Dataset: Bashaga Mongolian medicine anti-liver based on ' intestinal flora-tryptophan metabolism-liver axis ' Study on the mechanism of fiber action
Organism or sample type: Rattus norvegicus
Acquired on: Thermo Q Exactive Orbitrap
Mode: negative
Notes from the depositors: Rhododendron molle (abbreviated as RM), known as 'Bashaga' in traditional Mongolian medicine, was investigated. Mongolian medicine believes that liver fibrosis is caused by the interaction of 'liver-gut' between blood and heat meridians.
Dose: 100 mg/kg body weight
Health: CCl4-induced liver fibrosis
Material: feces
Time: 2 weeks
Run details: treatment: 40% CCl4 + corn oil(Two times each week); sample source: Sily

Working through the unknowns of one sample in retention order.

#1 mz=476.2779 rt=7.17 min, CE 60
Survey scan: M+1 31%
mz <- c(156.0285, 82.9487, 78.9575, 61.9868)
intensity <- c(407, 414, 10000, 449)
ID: Ion formula probably C23H43NO7P-. Much of the strong signal is not assigned to this ion.

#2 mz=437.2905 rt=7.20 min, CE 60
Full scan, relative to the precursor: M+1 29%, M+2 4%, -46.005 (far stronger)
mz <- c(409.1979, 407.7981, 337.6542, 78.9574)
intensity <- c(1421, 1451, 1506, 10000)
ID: Ion formula probably C25H41O6-. Much of the strong signal is not assigned to this ion.

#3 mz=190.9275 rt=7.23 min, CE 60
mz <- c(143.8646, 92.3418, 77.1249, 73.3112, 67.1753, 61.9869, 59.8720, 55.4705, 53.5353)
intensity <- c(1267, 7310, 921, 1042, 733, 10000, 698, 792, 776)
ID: Reads as inorganic or metal-containing ion. A better scan would help confirm this. Estimated probability 0.78.

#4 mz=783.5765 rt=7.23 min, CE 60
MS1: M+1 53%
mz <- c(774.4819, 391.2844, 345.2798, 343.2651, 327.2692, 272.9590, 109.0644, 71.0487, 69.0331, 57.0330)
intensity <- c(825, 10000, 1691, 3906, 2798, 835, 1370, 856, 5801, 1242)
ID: Ion formula probably C48H79O8-. Another ion of the same compound would help confirm this.

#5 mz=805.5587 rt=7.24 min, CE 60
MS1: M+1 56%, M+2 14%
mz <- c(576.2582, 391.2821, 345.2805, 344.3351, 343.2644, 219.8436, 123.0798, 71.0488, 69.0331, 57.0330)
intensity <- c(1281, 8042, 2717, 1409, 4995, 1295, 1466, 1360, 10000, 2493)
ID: Ion formula C48H78NaO8-; adduct and structure open. Another ion of the same compound would help confirm this.

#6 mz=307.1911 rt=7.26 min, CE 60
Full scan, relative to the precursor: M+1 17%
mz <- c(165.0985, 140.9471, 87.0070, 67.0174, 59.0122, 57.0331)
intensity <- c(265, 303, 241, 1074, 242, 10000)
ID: Ion formula probably C18H27O4-. A better scan would help confirm this.

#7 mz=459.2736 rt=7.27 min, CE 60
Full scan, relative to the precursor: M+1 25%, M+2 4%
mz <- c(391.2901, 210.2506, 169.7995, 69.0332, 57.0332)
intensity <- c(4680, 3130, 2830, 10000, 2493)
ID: Ion formula probably C25H40NaO6-. Another ion of the same compound would help confirm this.

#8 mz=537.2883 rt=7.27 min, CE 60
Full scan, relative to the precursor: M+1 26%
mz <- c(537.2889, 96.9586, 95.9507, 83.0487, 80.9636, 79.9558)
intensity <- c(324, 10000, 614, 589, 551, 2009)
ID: Ion formula probably C27H46NaO7S-. Another ion of the same compound would help confirm this.

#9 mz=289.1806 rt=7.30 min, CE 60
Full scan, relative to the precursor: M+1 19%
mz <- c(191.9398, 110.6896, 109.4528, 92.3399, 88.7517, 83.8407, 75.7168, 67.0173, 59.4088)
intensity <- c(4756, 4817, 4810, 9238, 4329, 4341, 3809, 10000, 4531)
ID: Ion formula probably C18H25O3-. A better scan would help confirm this. Much of the strong signal is not assigned to this ion.

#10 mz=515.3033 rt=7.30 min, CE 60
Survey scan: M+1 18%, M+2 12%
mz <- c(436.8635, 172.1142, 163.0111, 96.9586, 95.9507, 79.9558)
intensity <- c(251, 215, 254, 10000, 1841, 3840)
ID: Ion C27H47O7S-, likely [M-H]- of C27H48O7S; structure open.

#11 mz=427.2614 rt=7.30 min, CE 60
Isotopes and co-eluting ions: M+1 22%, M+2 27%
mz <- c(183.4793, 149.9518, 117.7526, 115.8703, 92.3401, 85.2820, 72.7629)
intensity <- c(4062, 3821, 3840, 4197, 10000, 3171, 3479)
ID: Ion formula C24H40ClO4-; adduct and structure open. Another ion of the same compound would help confirm this. Much of the strong signal is not assigned to this ion.

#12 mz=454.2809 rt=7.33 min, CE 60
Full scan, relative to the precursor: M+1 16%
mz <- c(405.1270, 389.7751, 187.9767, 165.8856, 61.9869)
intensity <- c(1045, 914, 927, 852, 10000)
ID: Ion formula probably C24H40NO7-. A better scan would help confirm this.

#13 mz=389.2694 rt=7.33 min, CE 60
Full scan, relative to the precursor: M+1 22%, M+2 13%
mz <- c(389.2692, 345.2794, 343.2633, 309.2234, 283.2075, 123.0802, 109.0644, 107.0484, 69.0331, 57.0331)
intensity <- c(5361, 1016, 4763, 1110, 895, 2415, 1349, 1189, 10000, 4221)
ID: Ion formula C24H37O4-; adduct and structure open.

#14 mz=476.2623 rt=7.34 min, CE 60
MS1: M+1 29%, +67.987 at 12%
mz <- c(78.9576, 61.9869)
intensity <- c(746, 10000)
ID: Ion formula probably C24H39NNaO7-. Another ion of the same compound would help confirm this.

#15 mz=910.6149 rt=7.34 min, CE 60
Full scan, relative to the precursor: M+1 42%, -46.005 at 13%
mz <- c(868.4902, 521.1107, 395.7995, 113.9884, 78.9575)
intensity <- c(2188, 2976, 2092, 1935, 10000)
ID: Ion formula probably C50H89NO11P-. A better scan would help confirm this. Much of the strong signal is not assigned to this ion.

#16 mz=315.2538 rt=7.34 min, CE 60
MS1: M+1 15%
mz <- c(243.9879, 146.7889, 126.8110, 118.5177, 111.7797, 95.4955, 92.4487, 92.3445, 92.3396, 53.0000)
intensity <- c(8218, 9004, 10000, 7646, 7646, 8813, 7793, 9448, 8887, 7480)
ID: Ion formula C18H35O4-; adduct and structure open. Much of the strong signal is not assigned to this ion.

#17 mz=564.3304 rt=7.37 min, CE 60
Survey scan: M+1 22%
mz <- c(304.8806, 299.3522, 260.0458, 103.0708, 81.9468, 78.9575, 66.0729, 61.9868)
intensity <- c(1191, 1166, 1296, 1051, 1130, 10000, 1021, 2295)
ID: Ion formula probably C27H51NO9P-. A better scan would help confirm this. Much of the strong signal is not assigned to this ion.

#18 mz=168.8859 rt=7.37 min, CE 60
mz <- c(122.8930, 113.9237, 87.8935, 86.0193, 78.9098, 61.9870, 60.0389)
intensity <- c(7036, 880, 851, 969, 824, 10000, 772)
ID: Reads as inorganic or metal-containing ion. Estimated probability 0.65.

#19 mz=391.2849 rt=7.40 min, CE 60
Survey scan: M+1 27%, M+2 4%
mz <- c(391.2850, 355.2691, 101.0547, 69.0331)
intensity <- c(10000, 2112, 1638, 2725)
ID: Ion formula probably C24H39O4-.

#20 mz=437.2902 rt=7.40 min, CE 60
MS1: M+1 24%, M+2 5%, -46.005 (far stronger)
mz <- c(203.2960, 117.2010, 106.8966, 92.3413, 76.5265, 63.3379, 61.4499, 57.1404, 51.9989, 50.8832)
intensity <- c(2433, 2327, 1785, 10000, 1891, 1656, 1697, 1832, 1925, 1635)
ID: Ion formula probably C25H41O6-. Another ion of the same compound would help confirm this. Much of the strong signal is not assigned to this ion.

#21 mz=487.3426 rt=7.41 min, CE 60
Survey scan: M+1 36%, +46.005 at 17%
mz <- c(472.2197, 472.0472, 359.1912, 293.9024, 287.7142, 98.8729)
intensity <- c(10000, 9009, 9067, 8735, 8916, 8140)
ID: Ion formula probably C30H47O5-. Much of the strong signal is not assigned to this ion.

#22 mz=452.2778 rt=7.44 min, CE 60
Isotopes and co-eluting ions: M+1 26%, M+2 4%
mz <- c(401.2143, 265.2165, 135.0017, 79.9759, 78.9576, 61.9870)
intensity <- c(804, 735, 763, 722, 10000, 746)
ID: Ion formula probably C21H43NO7P-.

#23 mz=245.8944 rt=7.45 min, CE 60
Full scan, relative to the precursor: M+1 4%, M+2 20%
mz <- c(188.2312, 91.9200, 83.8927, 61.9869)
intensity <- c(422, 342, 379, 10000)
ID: Reads as inorganic or metal-containing ion. Estimated probability 0.65.

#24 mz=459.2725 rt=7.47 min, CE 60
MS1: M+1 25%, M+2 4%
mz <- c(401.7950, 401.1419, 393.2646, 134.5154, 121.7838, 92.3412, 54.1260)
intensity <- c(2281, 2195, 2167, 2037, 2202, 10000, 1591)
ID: Ion formula probably C25H40NaO6-. Another ion of the same compound would help confirm this. Much of the strong signal is not assigned to this ion.

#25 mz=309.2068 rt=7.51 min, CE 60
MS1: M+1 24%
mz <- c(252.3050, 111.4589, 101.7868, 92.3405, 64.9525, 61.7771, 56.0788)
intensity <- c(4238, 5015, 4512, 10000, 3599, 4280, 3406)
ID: Ion formula probably C18H29O4-. A better scan would help confirm this. Much of the strong signal is not assigned to this ion.

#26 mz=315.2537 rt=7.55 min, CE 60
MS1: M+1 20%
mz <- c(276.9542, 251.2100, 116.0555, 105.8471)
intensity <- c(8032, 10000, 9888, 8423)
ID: Ion formula C18H35O4-; adduct and structure open. Much of the strong signal is not assigned to this ion.

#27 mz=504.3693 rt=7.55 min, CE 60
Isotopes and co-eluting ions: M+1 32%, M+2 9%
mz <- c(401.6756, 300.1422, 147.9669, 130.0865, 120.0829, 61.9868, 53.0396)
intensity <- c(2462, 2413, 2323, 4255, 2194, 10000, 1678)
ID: Ion formula probably C30H50NO5-. A better scan would help confirm this. Much of the strong signal is not assigned to this ion.

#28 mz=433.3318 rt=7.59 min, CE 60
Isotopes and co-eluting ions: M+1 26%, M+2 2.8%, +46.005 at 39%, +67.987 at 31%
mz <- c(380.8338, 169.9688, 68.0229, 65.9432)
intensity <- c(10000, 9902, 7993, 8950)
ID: Ion formula probably C27H45O4-. A better scan would help confirm this. Much of the strong signal is not assigned to this ion.

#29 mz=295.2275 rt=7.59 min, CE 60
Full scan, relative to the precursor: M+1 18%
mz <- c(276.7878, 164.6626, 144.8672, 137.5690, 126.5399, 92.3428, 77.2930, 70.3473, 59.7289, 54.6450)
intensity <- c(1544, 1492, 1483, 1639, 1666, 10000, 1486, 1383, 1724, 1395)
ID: Ion formula probably C18H31O3-. A better scan would help confirm this. Much of the strong signal is not assigned to this ion.

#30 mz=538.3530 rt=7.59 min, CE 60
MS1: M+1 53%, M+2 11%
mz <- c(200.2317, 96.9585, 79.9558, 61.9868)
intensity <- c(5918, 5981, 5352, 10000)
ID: Ion formula probably C33H48NO5-. A better scan would help confirm this. Much of the strong signal is not assigned to this ion.

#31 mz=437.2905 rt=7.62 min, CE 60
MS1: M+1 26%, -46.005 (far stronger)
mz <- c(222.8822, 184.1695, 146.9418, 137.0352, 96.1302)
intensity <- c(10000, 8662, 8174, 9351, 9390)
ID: Ion formula probably C25H41O6-. Much of the strong signal is not assigned to this ion.

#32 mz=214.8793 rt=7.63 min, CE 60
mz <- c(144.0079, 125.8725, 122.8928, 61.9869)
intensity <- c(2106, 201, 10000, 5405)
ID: Reads as inorganic or metal-containing ion. A better scan would help confirm this. Estimated probability 0.75.

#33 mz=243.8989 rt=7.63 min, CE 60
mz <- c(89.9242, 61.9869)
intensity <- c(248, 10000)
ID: Reads as inorganic or metal-containing ion. A better scan would help confirm this. Estimated probability 0.78.

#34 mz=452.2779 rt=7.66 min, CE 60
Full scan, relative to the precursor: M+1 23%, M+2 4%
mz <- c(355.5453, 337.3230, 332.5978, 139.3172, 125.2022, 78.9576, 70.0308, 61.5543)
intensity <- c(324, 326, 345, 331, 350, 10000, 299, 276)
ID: Ion formula C21H43NO7P-; adduct and structure open.
